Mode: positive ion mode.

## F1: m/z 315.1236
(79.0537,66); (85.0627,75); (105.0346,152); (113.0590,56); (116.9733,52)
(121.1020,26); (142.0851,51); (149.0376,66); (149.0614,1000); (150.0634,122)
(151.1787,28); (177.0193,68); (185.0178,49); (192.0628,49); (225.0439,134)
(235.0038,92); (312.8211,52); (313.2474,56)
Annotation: The ion is C18H19O5+. A better scan would help confirm this. Much of the strong signal is not assigned to this ion. Retention time: 8.4 min.

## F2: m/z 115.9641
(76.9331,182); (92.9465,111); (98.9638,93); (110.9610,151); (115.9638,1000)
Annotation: Reads as inorganic or metal-containing ion. Retention time: 8.2 min.

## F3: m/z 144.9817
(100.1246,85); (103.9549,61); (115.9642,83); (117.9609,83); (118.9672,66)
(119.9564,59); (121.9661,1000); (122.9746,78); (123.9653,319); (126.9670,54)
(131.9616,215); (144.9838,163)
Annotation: Reads as inorganic or metal-containing ion. Retention time: 8.3 min.

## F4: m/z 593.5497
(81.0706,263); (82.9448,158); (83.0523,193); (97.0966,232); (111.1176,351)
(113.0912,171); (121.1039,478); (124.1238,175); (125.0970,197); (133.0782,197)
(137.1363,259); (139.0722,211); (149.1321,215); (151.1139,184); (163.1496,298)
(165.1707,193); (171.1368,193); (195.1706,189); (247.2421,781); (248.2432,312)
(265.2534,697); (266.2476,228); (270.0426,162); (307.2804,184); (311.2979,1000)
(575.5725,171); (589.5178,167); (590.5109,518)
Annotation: Tentative composition C38H73O4+. Much of the strong signal is not assigned to this ion. Retention time: 8.5 min.

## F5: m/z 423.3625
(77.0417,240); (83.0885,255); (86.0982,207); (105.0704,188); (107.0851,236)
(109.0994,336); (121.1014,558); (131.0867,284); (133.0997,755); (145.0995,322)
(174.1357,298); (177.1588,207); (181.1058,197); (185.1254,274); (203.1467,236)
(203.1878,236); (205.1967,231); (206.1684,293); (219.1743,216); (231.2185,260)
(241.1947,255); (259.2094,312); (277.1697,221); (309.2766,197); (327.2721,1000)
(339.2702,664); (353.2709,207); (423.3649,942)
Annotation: By mass alone: 121.1014 C9H13+, 105.0704 C8H9+. Retention time: 8.2 min.

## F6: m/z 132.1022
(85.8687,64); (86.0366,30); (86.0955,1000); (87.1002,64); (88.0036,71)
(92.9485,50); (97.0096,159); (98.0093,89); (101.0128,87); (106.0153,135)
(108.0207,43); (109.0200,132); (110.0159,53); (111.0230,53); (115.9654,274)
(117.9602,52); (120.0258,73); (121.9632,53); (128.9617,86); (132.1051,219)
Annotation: The ion is C6H14NO2+. A better scan would help confirm this. Retention time: 8.3 min.

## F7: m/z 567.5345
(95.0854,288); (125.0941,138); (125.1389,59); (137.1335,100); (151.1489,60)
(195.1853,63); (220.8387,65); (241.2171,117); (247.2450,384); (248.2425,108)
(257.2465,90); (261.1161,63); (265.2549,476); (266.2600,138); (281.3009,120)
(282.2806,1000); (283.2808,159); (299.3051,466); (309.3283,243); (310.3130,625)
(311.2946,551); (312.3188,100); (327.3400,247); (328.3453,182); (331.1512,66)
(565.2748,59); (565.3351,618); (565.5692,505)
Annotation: Tentative composition C36H71O4+. Much of the strong signal is not assigned to this ion. Retention time: 8.4 min.

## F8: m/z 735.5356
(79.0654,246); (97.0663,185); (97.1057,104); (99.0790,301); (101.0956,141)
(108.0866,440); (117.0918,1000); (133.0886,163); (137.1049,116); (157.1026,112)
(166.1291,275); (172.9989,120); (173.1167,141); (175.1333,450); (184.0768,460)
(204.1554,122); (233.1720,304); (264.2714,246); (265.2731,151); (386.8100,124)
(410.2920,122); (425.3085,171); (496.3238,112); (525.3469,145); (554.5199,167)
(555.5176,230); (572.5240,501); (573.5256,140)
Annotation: By mass alone: 117.0918 C6H13O2+. Retention time: 8.3 min.

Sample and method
Source: Homo sapiens
Instrument: maXis
Study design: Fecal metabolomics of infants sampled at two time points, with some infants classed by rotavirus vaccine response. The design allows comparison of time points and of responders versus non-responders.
Run details: material: stool; recent antibiotic use: <1 month; extract: ethanol extraction
Study: CMI - UVA Fecal Metabolomics 10.11.2018
Repository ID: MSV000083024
